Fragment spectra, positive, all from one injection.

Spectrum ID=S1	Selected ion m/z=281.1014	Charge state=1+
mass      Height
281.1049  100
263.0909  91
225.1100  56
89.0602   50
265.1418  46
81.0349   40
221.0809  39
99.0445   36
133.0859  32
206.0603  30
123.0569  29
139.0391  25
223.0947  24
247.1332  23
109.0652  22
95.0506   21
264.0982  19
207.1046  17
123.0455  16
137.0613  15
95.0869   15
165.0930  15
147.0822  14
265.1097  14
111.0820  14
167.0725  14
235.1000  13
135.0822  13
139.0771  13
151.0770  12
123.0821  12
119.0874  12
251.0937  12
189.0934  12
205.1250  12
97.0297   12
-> The ion is C14H17O6+. Retention 1.7 min.

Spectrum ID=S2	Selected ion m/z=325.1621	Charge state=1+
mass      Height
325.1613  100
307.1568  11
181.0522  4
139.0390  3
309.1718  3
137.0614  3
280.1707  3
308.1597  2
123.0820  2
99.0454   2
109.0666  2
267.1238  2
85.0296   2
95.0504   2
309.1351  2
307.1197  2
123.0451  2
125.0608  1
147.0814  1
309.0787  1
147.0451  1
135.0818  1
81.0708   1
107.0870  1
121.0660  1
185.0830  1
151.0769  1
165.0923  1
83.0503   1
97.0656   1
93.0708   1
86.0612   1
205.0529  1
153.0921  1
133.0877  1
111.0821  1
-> Likely formula C15H26O6 ([M+Na]+, ion C15H26NaO6+). Retention 1.7 min.

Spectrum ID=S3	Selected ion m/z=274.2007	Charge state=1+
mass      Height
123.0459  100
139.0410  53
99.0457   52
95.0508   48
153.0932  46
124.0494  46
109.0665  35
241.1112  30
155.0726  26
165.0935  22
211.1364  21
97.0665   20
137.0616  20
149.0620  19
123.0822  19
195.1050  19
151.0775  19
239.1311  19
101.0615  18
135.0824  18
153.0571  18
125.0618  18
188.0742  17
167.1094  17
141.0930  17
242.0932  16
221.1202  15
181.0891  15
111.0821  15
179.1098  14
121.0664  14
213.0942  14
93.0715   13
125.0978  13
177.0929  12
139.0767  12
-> Best ion formula, uncertain: C14H28NO4+. A better scan would help confirm this. Some main peaks are unassigned, so the spectrum may be mixed. Retention 1.7 min.

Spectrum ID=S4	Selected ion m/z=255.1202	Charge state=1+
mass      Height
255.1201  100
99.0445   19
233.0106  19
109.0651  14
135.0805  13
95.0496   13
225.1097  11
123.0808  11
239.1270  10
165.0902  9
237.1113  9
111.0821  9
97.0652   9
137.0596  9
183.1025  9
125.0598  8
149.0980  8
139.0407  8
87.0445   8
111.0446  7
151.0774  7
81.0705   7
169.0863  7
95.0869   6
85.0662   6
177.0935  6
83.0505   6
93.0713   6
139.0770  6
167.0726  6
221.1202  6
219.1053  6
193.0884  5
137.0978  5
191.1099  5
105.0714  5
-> Best ion formula, uncertain: C11H20NaO5+. This ion alone may not settle the call. Retention 1.7 min.

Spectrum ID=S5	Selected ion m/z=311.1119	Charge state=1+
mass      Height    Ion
221.0805  100       C12H13O4+ (C3H6O3 lost)
236.0676  43        C12H12O5+•
197.0807  39        C10H13O4+ (C5H6O3 lost)
139.0389  38        C7H7O3+ (C8H12O4 lost)
251.0908  31        C13H15O5+ (C2H4O2 lost)
206.0575  30        C11H10O4+•
311.1142  23        C15H19O7+ (precursor)
223.0998  22
192.0779  21        C11H12O3+•
103.0394  18        C4H7O3+
222.0844  15
275.0957  15
247.0965  14        C14H15O4+ (CH2O2 + H2O lost)
191.0702  12        C11H11O3+ (C4H8O4 lost)
209.0835  12
184.0734  11        C9H12O4+•
293.1056  11
220.0761  11
211.0754  11        C14H11O2+ (CH8O5 lost)
181.0882  10
249.0798  10
293.1415  10
123.0455  9
221.0490  9
207.0654  9         C11H11O4+ (C4H8O3 lost)
173.0208  9
97.0288   8         C5H5O2+
237.0714  8
109.0662  8
194.0599  7
85.0298   7
239.1523  7
89.0610   7
99.0454   7
95.0506   7
182.0596  7
-> Best ion formula, uncertain: C15H19O7+. A better scan would help confirm this. Retention 1.8 min.

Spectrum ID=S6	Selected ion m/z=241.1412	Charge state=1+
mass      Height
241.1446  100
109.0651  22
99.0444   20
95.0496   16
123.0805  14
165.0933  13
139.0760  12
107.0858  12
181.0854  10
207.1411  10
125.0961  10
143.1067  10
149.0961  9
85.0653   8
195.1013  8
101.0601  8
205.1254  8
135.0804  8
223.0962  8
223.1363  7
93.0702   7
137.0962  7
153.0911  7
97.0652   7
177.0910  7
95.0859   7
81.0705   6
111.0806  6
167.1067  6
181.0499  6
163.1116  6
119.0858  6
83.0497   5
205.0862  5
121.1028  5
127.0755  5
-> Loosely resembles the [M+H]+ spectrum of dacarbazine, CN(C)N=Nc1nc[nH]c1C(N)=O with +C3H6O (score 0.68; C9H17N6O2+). By mass alone: 143.1067 C8H15O2+, 101.0601 C5H9O2+, 85.0653 C5H9O+. Retention 1.8 min.

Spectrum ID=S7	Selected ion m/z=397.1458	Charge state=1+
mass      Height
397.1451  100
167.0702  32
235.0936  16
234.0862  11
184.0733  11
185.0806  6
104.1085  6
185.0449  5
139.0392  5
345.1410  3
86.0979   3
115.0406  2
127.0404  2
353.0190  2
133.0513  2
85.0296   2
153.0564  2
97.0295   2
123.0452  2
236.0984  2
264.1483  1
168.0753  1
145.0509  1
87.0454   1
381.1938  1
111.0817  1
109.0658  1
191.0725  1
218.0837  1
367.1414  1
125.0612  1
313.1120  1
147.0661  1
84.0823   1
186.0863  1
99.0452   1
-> Neutral losses: C6H10O5 to 235.0936. By mass alone: 139.0392 C7H7O3+. Retention 1.8 min.

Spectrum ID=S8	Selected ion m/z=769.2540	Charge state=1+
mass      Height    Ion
139.0389  100       C7H7O3+
123.0442  50        C7H7O2+
185.0807  43        C9H13O4+
291.0858  40        C15H15O6+
165.0545  22        C9H9O3+
147.0439  13        C9H7O2+
140.0422  8
207.0649  7         C11H11O4+
292.0893  7
153.0544  6         C8H9O3+
186.0841  5
151.0388  4
124.0474  4
209.0807  4
273.0754  3
163.0389  3
271.0809  3
281.1016  3
197.0806  3
166.0579  2
181.0492  2
169.0494  2
227.0912  2
-> Best ion formula, uncertain: C35H45O19+. Retention 1.8 min.

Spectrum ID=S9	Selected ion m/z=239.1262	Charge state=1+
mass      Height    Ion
239.1254  100       C11H20NaO4+ (precursor)
99.0445   24        C5H7O2+ (C6H13NaO2 lost)
95.0496   18        C6H7O+ (C5H13NaO3 lost)
123.0806  18
89.0602   17        C4H9O2+ (C7H11NaO2 lost)
221.1166  16
109.0651  16        C7H9O+ (C4H11NaO3 lost)
217.0415  14
135.0805  12
165.0910  12        C10H13O2+ (CH7NaO2 lost)
181.0883  12
107.0858  12        C8H11+ (C3H9NaO4 lost)
181.0496  11
111.0808  11        C7H11O+ (C4H9NaO3 lost)
177.0907  11
163.0755  10
133.1028  10
145.1029  9
97.0653   9         C6H9O+ (C5H11NaO3 lost)
179.1064  9         C11H15O2+ (H5NaO2 lost)
163.1115  9         C11H15O+ (H5NaO3 lost)
93.0704   9         C7H9+ (C4H11NaO4 lost)
81.0705   9         C6H9+ (C5H11NaO4 lost)
223.1362  9
223.0963  9
195.1042  9
133.0859  8
161.0960  8         C11H13O+ (H7NaO3 lost)
153.0930  8
125.0598  8         C7H9O2+ (C4H11NaO2 lost)
221.1568  8
95.0860   8         C7H11+ (C4H9NaO4 lost)
119.0857  8         C9H11+ (C2H9NaO4 lost)
83.0498   8         C5H7O+ (C6H13NaO3 lost)
137.0961  7         C9H13O+ (C2H7NaO3 lost)
151.1136  7
-> Best ion formula, uncertain: C11H20NaO4+. A better scan would help confirm this. Retention 1.8 min.

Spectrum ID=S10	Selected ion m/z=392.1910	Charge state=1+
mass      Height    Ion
213.1120  100       C11H17O4+ (C6H13NO5 lost)
167.0702  67        C9H11O3+
149.0233  49        C8H5O3+
163.0753  37        C10H11O2+
195.1015  35        C11H15O3+ (C6H15NO6 lost)
214.1152  14
107.0494  12        C7H7O+
168.0735  7
150.0266  7
135.0806  7
167.0338  5         C8H7O4+
164.0784  5
196.1048  5
231.0653  4
85.0289   4
123.0444  3
-> Tentatively Dihydrosyringin, COc1cc(CCCO)cc(OC)c1OC1OC(CO)C(O)C(O)C1O or a related isomer (C17H26O9, [M+NH4]+). Likely class: Organooxygen compounds. Retention 1.8 min.
Possible structures for C17H26O9 [M+NH4]+ (probability): Dihydrosyringin, COc1cc(CCCO)cc(OC)c1OC1OC(CO)C(O)C(O)C1O, p=62%; none of these, p=38%

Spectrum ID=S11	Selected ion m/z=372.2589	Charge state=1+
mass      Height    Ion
89.0602   100       C4H9O2+
133.0859  97
327.2011  77        C14H31O8+ (C2H7N lost)
185.0808  58        C9H13O4+ (C7H25NO4 lost)
177.1123  27        C8H17O4+ (C8H21NO4 lost)
153.0546  24        C8H9O3+
235.0912  23
259.0660  22
328.1178  19
201.0464  19
328.2045  18
215.0785  15
87.0447   12        C4H7O2+
220.1002  11
152.0616  11
268.0751  10
97.0298   10
134.0910  10
200.0722  9
123.0455  9
85.0299   9
86.0979   8
143.0560  7
125.0614  7
307.1163  7
95.0504   6
283.1773  6
226.0879  6
100.0769  6
109.0659  4
281.0997  4
115.0402  4
181.0512  4
170.0589  4
221.1409  4
202.0507  3
-> Likely formula C16H34O8 ([M+NH4]+, ion C16H38NO8+). Likely class: Organooxygen compounds. A better scan would help confirm this. Retention 1.9 min.
Possible structures for C16H34O8 [M+NH4]+ (probability): CCOCCOCCOCCOCCOCCOCCOCCO, p=29%; none of these, p=71%

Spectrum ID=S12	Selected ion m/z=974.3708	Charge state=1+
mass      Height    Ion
185.0808  100       C9H13O4+
209.0807  21        C11H13O4+
281.1017  16        C14H17O6+
227.0913  15        C11H15O5+
498.1489  14        C36H20NO2+
153.0546  12        C8H9O3+
186.0842  10
115.0392  7         C5H7O3+
194.0573  7
197.0807  7         C10H13O4+
133.0495  6         C5H9O4+
263.0911  6         C14H15O5+
251.0909  5         C13H15O5+
97.0288   5         C5H5O2+
317.1228  5         C14H21O8+
299.1124  5         C14H19O7+
167.0702  4         C9H11O3+
347.1335  4
87.0445   3
311.1122  3
170.0571  3
210.0842  3
85.0290   3
282.1049  2
125.0598  2
221.0804  2
-> Best ion formula, uncertain: C40H64NO26+. Retention 1.9 min.

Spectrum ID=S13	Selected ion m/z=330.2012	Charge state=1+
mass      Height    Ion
200.1029  100       C8H14N3O3+ (C7H14O2 lost)
330.2018  62        C15H28N3O5+ (precursor)
116.0708  41        C5H10NO2+
85.0402   26        C3H5N2O+
215.1389  23        C10H19N2O3+ (C5H9NO2 lost)
182.0923  23        C8H12N3O2+ (C7H16O3 lost)
312.1915  18        C15H26N3O4+ (H2O lost)
137.0708  18        C7H9N2O+ (C8H19NO4 lost)
185.0809  10        C9H13O4+ (C6H15N3O lost)
155.1066  10        C9H15O2+ (C6H13N3O3 lost)
201.1066  10
154.1226  9         C9H16NO+ (C6H12N2O4 lost)
149.0596  9         C9H9O2+ (C6H19N3O3 lost)
197.1289  9         C10H17N2O2+ (C5H11NO3 lost)
249.1599  6         C14H21N2O2+ (CH7NO3 lost)
197.0806  6         C10H13O4+ (C5H15N3O lost)
95.0860   5         C7H11+
99.0556   4         C4H7N2O+
159.0764  4         C6H11N2O3+ (C9H17NO2 lost)
267.1690  4
223.0542  4
107.0495  4
95.0496   3
259.0660  3
183.0767  3
153.0547  3
300.1915  3
313.1986  3
99.0444   3
216.1426  3
268.0710  3
165.0659  3
294.1814  3
155.0817  3
194.0571  3
86.0968   2
-> Best ion formula, uncertain: C15H28N3O5+. A better scan would help confirm this. Retention 1.9 min.

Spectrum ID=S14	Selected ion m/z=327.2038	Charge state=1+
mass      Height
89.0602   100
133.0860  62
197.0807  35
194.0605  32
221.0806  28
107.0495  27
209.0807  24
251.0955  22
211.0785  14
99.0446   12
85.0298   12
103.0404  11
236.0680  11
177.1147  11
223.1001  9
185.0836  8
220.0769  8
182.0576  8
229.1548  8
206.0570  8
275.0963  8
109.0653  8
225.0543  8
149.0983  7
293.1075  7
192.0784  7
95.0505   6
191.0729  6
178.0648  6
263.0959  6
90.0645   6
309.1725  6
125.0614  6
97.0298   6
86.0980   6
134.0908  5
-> By mass alone: 109.0653 C7H9O+, 107.0495 C7H7O+, 99.0446 C5H7O2+, 89.0602 C4H9O2+. Possible markers: 89.0602 (polyethylene glycol unit). Retention 1.9 min.

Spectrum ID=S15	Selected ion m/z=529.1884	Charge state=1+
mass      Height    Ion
529.1888  100       C22H34NaO13+ (precursor)
317.0839  16        C11H18NaO9+
205.0502  3         C11H9O4+
185.0833  3
234.0896  3         C13H14O4+•
235.0970  2         C13H15O4+
318.0940  2         C13H18O9+•
397.1546  2
167.0714  1
229.0704  1         C10H13O6+
123.0451  1         C7H7O2+
181.0510  1
251.1280  1         C14H19O4+
513.1928  1
85.0299   1
185.0443  1         C8H9O5+
102.0924  1
395.0572  1
87.0453   1
514.1407  1
275.0782  1
137.0600  1
367.0865  1
177.0533  1
277.9085  1
333.7281  1
169.0501  1
252.1330  1
161.9146  1
274.0821  1
158.0588  1
-> Likely formula C22H34O13 ([M+Na]+, ion C22H34NaO13+). Retention 1.9 min.

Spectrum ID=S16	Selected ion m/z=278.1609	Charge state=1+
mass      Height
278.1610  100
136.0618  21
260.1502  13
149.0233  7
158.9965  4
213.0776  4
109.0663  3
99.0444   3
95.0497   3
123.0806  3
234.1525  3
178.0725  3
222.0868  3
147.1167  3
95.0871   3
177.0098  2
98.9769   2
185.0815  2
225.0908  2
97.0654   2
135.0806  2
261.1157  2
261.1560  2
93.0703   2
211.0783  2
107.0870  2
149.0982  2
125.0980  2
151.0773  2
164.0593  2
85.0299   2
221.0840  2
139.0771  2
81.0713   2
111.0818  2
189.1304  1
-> Neutral losses: H2O to 260.1502. By mass alone: 147.1167 C11H15+, 136.0618 C5H6N5+, 99.0444 C5H7O2+, 97.0654 C6H9O+. Possible markers: 136.0618 (protonated adenine). Retention 2.0 min.

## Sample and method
Listed for the study as a whole: Homo sapiens, environmental samples
MS platform: Orbitrap (Q-Exactive)
Study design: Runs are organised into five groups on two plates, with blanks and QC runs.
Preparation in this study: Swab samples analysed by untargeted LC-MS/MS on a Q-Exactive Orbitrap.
Material: swab
MassIVE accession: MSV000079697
